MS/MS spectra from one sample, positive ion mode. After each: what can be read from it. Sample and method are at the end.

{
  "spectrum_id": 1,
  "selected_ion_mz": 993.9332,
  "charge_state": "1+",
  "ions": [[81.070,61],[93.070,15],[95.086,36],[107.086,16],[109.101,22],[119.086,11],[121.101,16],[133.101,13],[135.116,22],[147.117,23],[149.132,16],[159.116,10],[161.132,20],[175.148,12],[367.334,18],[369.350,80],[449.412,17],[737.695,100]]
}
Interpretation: Low-mass fragments fit 161.132 C12H17+, 149.132 C11H17+, 147.117 C11H15+, 135.116 C10H15+, 133.101 C10H13+, 121.101 C9H13+, 119.086 C9H11+, 109.101 C8H13+, 107.086 C8H11+, 95.086 C7H11+, 93.070 C7H9+, 81.070 C6H9+. RT = 16.6 min

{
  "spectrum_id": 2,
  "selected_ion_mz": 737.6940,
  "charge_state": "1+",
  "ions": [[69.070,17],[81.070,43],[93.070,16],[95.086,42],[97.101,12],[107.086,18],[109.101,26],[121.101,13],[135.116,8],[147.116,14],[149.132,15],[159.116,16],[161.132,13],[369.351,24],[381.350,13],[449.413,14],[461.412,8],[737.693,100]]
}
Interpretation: Possibly a dimer of the ion at 369.351. Low-mass fragments fit 161.132 C12H17+, 149.132 C11H17+, 147.116 C11H15+, 135.116 C10H15+, 121.101 C9H13+, 109.101 C8H13+, 107.086 C8H11+, 97.101 C7H13+, 95.086 C7H11+, 93.070 C7H9+, 81.070 C6H9+, 69.070 C5H9+. Candidate ion formulas, none certain: C54H89+ (score 0.44, explains 87%). RT = 16.6 min

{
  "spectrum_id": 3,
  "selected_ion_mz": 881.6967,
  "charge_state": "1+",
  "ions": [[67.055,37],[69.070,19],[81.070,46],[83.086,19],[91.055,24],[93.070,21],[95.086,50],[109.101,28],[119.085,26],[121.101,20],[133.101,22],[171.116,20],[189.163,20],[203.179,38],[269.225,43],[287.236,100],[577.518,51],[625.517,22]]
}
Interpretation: Best ion formula, uncertain: C54H98KO6+. RT = 16.0 min.
Annotated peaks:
- 67.055 C5H7+
- 69.070 C5H9+
- 81.070 C6H9+
- 83.086 C6H11+
- 91.055 C7H7+
- 93.070 C7H9+
- 95.086 C7H11+
- 109.101 C8H13+
- 119.085 C9H11+
- 121.101 C9H13+
- 133.101 C10H13+
- 171.116 C13H15+
- 189.163 C14H21+
- 203.179 C15H23+
- 287.236 C20H31O+
- 577.518 C37H69O4+
- 625.517 C36H74KO5+

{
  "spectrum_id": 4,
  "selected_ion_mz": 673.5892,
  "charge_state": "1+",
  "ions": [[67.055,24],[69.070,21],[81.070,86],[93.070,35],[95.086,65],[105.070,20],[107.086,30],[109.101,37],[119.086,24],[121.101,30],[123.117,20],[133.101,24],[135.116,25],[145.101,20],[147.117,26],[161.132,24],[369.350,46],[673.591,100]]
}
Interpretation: Likely the lipid CE 20:4 (C47H76O2, [M+H]+). RT = 16.0 min.
Annotated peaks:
- 67.055 C5H7+
- 69.070 C5H9+
- 81.070 C6H9+
- 93.070 C7H9+
- 95.086 C7H11+
- 105.070 C8H9+
- 107.086 C8H11+
- 109.101 C8H13+
- 119.086 C9H11+
- 121.101 C9H13+
- 123.117 C9H15+
- 133.101 C10H13+
- 135.116 C10H15+
- 145.101 C11H13+
- 147.117 C11H15+
- 161.132 C12H17+
- 369.350 C27H45+
- 673.591 C47H77O2+ precursor

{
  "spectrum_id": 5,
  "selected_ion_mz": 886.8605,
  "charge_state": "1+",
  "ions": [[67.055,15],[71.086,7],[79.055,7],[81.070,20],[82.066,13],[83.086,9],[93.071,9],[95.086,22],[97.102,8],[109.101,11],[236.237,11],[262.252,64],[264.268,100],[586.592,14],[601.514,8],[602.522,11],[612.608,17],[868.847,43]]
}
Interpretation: Likely formula C58H111NO4 ([M+H]+, ion C58H112NO4+). RT = 16.5 min.
Annotated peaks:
- 67.055 C5H7+
- 71.086 C5H11+
- 79.055 C6H7+
- 81.070 C6H9+
- 82.066 C5H8N+
- 83.086 C6H11+
- 93.071 C7H9+
- 95.086 C7H11+
- 97.102 C7H13+
- 109.101 C8H13+
- 236.237 C16H30N+
- 262.252 C18H32N+
- 264.268 C18H34N+
- 586.592 C40H76NO+
- 612.608 C42H78NO+
- 868.847 C58H110NO3+ (H2O lost)
Ranked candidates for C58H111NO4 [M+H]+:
- CCCCCCCCC=CCCCCCCCCCCCCCC(=O)NC(COC(=O)CCCCCCCCCCCCCCC)C(O)C=CCCCCCCCCCCCCC: 28%
- CCCCCCCCC=CCCCCCCCCCCCCCC(=O)OCC(NC(=O)CCCCCCCCCCCCCCC)C(O)C=CCCCCCCCCCCCCC: 7%
- something else: 65%

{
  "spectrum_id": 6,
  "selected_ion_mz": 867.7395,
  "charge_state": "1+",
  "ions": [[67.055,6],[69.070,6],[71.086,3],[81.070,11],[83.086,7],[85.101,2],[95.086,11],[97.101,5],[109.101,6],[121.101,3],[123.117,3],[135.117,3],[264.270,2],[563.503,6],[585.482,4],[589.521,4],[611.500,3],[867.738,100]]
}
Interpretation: Likely formula C54H100O6 ([M+Na]+, ion C54H100NaO6+). Likely class: Glycerolipids. RT = 16.2 min.
Annotated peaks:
- 67.055 C5H7+
- 69.070 C5H9+
- 71.086 C5H11+
- 81.070 C6H9+
- 83.086 C6H11+
- 85.101 C6H13+
- 95.086 C7H11+
- 97.101 C7H13+
- 109.101 C8H13+
- 121.101 C9H13+
- 123.117 C9H15+
- 135.117 C10H15+
- 589.521 C38H69O4+
- 611.500 C38H68NaO4+
- 867.738 C54H100NaO6+ precursor

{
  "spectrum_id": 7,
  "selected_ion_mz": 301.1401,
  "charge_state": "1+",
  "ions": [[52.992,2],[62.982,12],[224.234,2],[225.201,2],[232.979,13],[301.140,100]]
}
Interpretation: Best ion formula, uncertain: C16H22NaO4+. RT = 16.8 min

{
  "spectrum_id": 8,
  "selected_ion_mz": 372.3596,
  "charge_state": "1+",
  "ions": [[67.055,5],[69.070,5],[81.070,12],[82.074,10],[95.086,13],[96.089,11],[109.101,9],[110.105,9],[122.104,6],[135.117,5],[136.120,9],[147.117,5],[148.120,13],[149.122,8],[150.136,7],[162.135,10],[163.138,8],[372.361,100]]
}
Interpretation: Low-mass fragments fit 147.117 C11H15+, 135.117 C10H15+, 109.101 C8H13+, 95.086 C7H11+, 81.070 C6H9+, 69.070 C5H9+, 67.055 C5H7+. RT = 16.3 min

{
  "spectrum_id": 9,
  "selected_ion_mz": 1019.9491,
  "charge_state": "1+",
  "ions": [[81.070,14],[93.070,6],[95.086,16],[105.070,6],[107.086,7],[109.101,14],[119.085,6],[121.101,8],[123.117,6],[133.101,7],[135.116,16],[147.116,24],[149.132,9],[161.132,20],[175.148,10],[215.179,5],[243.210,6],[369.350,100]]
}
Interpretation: Low-mass fragments fit 161.132 C12H17+, 149.132 C11H17+, 147.116 C11H15+, 135.116 C10H15+, 133.101 C10H13+, 123.117 C9H15+, 121.101 C9H13+, 119.085 C9H11+, 109.101 C8H13+, 107.086 C8H11+, 105.070 C8H9+, 95.086 C7H11+, 93.070 C7H9+, 81.070 C6H9+. RT = 16.6 min

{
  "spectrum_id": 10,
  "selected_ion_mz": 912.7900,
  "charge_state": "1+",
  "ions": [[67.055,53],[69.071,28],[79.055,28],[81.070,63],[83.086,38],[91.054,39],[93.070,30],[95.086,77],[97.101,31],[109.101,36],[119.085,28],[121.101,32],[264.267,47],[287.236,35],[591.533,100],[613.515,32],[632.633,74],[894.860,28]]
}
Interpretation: Low-mass fragments fit 121.101 C9H13+, 119.085 C9H11+, 109.101 C8H13+, 97.101 C7H13+, 95.086 C7H11+, 93.070 C7H9+, 91.054 C7H7+, 83.086 C6H11+, 81.070 C6H9+, 79.055 C6H7+, 69.071 C5H9+, 67.055 C5H7+. Commonly read as 91.054 (benzyl or tropylium), though other structures fit. RT = 16.1 min

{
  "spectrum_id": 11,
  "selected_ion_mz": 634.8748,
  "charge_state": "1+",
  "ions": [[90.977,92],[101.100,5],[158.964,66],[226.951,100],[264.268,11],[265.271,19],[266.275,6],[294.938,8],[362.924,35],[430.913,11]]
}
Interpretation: Reads as inorganic or metal-containing ion. RT = 16.9 min

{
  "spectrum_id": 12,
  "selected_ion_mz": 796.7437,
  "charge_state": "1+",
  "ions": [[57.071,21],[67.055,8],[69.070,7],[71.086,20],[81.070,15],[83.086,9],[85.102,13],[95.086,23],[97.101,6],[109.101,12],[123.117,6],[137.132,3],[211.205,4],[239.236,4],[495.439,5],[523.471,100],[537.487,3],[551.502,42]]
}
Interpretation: Low-mass fragments fit 123.117 C9H15+, 109.101 C8H13+, 97.101 C7H13+, 95.086 C7H11+, 85.102 C6H13+, 83.086 C6H11+, 81.070 C6H9+, 71.086 C5H11+, 69.070 C5H9+, 67.055 C5H7+, 57.071 C4H9+. RT = 16.2 min

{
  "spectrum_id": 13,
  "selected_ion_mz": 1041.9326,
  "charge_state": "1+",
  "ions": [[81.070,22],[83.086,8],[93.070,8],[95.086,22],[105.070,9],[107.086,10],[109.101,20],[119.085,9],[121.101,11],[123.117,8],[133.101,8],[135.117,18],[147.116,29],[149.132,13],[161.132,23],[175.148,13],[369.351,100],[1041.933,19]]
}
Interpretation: Low-mass fragments fit 161.132 C12H17+, 149.132 C11H17+, 147.116 C11H15+, 135.117 C10H15+, 133.101 C10H13+, 123.117 C9H15+, 121.101 C9H13+, 119.085 C9H11+, 109.101 C8H13+, 107.086 C8H11+, 105.070 C8H9+, 95.086 C7H11+, 93.070 C7H9+, 83.086 C6H11+, 81.070 C6H9+. RT = 16.0 min

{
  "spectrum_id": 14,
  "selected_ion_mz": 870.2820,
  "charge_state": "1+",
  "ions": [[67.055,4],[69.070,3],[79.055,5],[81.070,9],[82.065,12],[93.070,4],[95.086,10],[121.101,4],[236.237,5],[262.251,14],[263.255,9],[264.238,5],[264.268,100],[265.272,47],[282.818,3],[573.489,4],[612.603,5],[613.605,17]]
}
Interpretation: Low-mass fragments fit 95.086 C7H11+, 82.065 C5H8N+, 81.070 C6H9+, 79.055 C6H7+. RT = 16.4 min

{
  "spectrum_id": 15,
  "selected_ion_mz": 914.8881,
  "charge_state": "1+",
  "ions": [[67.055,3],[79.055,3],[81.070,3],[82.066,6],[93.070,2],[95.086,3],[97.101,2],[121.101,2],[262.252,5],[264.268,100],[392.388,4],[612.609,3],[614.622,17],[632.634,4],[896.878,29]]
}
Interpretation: Likely formula C60H115NO4 ([M+H]+, ion C60H116NO4+). RT = 16.7 min.
Annotated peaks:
- 82.066 C5H8N+
- 262.252 C18H32N+
- 264.268 C18H34N+
- 392.388 C26H50NO+
- 614.622 C42H80NO+
- 896.878 C60H114NO3+ (H2O lost)
Ranked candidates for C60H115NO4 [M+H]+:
- CCCCCCCCC=CCCCCCCCC(=O)OCC(NC(=O)CCCCCCCCCCCCCCCCCCCCCCC)C(O)C=CCCCCCCCCCCCCC (in silico): 18%
- something else: 82%

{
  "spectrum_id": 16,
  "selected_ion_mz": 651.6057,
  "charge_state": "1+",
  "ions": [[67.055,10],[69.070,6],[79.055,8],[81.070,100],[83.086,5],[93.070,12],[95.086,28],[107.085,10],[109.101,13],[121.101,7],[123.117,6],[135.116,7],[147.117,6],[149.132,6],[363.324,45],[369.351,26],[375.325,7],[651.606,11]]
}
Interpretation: A weak lead: CE 18:1, C45H78O2, [M+H]+. RT = 16.6 min.
Annotated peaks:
- 67.055 C5H7+
- 69.070 C5H9+
- 79.055 C6H7+
- 81.070 C6H9+
- 83.086 C6H11+
- 93.070 C7H9+
- 95.086 C7H11+
- 107.085 C8H11+
- 109.101 C8H13+
- 121.101 C9H13+
- 123.117 C9H15+
- 135.116 C10H15+
- 147.117 C11H15+
- 149.132 C11H17+
- 369.351 C27H45+
- 375.325 C25H43O2+
- 651.606 C45H79O2+ precursor

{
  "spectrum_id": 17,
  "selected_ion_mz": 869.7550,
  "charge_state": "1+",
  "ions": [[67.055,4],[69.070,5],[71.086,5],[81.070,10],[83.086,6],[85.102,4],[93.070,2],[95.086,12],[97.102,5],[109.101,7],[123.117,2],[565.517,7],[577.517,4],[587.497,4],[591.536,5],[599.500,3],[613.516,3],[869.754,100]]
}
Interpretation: Best ion formula, uncertain: C54H102NaO6+. RT = 16.5 min.
Annotated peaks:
- 67.055 C5H7+
- 69.070 C5H9+
- 71.086 C5H11+
- 81.070 C6H9+
- 83.086 C6H11+
- 85.102 C6H13+
- 93.070 C7H9+
- 95.086 C7H11+
- 97.102 C7H13+
- 109.101 C8H13+
- 123.117 C9H15+
- 565.517 C34H70NaO4+
- 577.517 C35H70NaO4+
- 591.536 C38H71O4+
- 599.500 C37H68NaO4+
- 613.516 C38H70NaO4+
- 869.754 C54H102NaO6+ precursor

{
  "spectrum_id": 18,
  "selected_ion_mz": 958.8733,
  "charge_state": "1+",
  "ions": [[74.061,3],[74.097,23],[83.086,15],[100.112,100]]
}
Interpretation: Low-mass fragments fit 100.112 C6H14N+, 83.086 C6H11+, 74.097 C4H12N+. RT = 16.5 min

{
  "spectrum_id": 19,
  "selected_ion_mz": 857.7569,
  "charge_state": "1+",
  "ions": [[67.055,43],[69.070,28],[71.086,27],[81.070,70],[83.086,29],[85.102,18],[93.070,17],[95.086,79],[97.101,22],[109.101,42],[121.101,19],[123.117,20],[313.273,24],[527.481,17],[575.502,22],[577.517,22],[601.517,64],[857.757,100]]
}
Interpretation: Likely formula C55H100O6 ([M+H]+, ion C55H101O6+). RT = 16.1 min.
Annotated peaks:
- 67.055 C5H7+
- 69.070 C5H9+
- 71.086 C5H11+
- 81.070 C6H9+
- 83.086 C6H11+
- 85.102 C6H13+
- 93.070 C7H9+
- 95.086 C7H11+
- 97.101 C7H13+
- 109.101 C8H13+
- 121.101 C9H13+
- 123.117 C9H15+
- 313.273 C19H37O3+
- 527.481 C36H63O2+
- 575.502 C37H67O4+
- 577.517 C37H69O4+
- 601.517 C39H69O4+
- 857.757 C55H101O6+ precursor

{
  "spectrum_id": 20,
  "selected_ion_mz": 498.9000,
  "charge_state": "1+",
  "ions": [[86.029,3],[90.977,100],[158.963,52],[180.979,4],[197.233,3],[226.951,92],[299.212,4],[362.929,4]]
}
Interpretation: Reads as salt cluster ion (C7H3O10F6Na6+). RT = 16.7 min

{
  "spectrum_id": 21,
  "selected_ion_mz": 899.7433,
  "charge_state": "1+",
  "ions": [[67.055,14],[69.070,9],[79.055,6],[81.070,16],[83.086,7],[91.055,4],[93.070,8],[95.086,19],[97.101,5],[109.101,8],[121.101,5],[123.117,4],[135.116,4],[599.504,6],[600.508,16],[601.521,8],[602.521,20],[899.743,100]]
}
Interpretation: Best ion formula, uncertain: C55H104KO6+. Likely class: Glycerolipids. Another ion of the same compound would help confirm this. RT = 16.8 min.
Annotated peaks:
- 67.055 C5H7+
- 69.070 C5H9+
- 79.055 C6H7+
- 81.070 C6H9+
- 83.086 C6H11+
- 91.055 C7H7+
- 93.070 C7H9+
- 95.086 C7H11+
- 97.101 C7H13+
- 109.101 C8H13+
- 121.101 C9H13+
- 123.117 C9H15+
- 135.116 C10H15+
- 601.521 C39H69O4+
- 899.743 C55H104KO6+ precursor

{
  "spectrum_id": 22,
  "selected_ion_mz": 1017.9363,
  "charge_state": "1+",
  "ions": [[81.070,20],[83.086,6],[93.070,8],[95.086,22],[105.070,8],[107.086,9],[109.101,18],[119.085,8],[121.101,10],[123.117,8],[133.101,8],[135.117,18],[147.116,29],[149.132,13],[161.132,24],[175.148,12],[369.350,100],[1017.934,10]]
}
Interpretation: Low-mass fragments fit 161.132 C12H17+, 149.132 C11H17+, 147.116 C11H15+, 135.117 C10H15+, 133.101 C10H13+, 123.117 C9H15+, 121.101 C9H13+, 119.085 C9H11+, 109.101 C8H13+, 107.086 C8H11+, 105.070 C8H9+, 95.086 C7H11+, 93.070 C7H9+, 83.086 C6H11+, 81.070 C6H9+. RT = 16.2 min

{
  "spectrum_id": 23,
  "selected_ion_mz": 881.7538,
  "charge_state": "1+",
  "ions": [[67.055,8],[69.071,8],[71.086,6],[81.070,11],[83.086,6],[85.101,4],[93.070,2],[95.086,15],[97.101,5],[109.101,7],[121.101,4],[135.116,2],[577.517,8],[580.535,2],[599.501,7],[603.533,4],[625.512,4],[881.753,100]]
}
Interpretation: Likely formula C55H102O6 ([M+Na]+, ion C55H102NaO6+). Likely class: Glycerolipids. A better scan would help confirm this. RT = 16.9 min.
Annotated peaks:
- 67.055 C5H7+
- 69.071 C5H9+
- 71.086 C5H11+
- 81.070 C6H9+
- 83.086 C6H11+
- 85.101 C6H13+
- 93.070 C7H9+
- 95.086 C7H11+
- 97.101 C7H13+
- 109.101 C8H13+
- 121.101 C9H13+
- 135.116 C10H15+
- 881.753 C55H102NaO6+ precursor

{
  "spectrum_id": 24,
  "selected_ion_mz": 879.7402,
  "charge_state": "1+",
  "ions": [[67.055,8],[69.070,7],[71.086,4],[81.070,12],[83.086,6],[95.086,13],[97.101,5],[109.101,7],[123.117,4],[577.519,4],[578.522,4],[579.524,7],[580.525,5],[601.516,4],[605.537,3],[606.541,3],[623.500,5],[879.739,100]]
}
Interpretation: Likely formula C55H100O6 ([M+Na]+, ion C55H100NaO6+). Likely class: Glycerolipids. A better scan would help confirm this. RT = 16.3 min.
Annotated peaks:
- 67.055 C5H7+
- 69.070 C5H9+
- 71.086 C5H11+
- 81.070 C6H9+
- 83.086 C6H11+
- 95.086 C7H11+
- 97.101 C7H13+
- 109.101 C8H13+
- 123.117 C9H15+
- 601.516 C37H70NaO4+
- 623.500 C39H68NaO4+
- 879.739 C55H100NaO6+ precursor

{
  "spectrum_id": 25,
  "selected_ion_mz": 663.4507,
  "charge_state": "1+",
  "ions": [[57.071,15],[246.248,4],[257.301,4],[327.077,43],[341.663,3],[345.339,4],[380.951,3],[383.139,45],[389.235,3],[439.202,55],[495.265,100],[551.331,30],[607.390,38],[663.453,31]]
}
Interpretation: Mass differences fit C4H8 to 607.390. Low-mass fragments fit 57.071 C4H9+. Candidate ion formulas, none certain: C44H59N2O3+ (score 0.33, explains 77%). RT = 16.5 min

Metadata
Species: Homo sapiens
Instrument: Q-Exactive HF
Study design: Metabolomic and lipidomic profiling of samples from people taking part in intensive mindfulness training retreats. Samples were collected before and after the training to look for molecular changes linked to mindfulness.
This injection: treatment: after mindfulness training; time: after training
Data set: Metabolomic and lipidomic analysis of mindfulness treatment
